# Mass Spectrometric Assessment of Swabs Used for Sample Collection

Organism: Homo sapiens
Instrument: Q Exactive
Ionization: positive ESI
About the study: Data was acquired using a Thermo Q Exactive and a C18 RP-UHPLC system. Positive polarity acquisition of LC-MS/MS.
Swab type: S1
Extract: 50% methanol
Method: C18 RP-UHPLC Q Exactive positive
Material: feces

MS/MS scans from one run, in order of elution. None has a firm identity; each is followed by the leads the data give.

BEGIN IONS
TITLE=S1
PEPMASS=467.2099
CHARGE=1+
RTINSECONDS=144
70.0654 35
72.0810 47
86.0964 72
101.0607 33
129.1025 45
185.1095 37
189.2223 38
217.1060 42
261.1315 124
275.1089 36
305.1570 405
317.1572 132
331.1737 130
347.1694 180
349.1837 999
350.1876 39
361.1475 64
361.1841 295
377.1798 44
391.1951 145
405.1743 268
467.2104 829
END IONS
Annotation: Losses from the precursor: C6H10O5 to 305.1570. Small ions: 86.0964 C5H12N+. No confident formula. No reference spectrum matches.

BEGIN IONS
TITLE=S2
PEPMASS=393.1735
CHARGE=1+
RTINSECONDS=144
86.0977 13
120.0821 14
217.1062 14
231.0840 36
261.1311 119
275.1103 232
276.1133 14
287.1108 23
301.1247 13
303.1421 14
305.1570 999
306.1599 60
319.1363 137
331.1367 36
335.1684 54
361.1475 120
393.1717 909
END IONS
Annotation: Best ion formula, uncertain: C15H30NaO10+. Confidence 0.63.
Peak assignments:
393.1717 C15H30NaO10+ precursor
361.1475 C14H26NaO9+ (CH4O lost)
335.1684 C13H28NaO8+ (C2H2O2 lost)
319.1363 C12H24NaO8+ (C3H6O2 lost)
305.1570 C12H26NaO7+ (C3H4O3 lost)
275.1103 C10H20NaO7+
261.1311 C10H22NaO6+

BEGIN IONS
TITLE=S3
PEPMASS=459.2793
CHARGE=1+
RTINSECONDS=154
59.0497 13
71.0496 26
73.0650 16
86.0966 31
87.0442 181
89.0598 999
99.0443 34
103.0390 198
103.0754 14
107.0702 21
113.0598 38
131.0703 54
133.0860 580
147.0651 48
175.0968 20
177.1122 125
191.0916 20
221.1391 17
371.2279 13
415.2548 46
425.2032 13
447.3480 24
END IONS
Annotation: [M+H]+ of C20H42O11, probably decaethylene glycol, OCCOCCOCCOCCOCCOCCOCCOCCOCCOCCO. Class: Organooxygen compounds. Confidence 0.78.
Ranked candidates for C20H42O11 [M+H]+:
decaethylene glycol, OCCOCCOCCOCCOCCOCCOCCOCCOCCOCCO, p=78%
other, p=22%
Peak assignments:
415.2548 C18H39O10+ (C2H4O lost)
147.0651 C6H11O4+
131.0703 C6H11O3+
103.0390 C4H7O3+
89.0598 C4H9O2+ (*CCOCCO)
87.0442 C4H7O2+
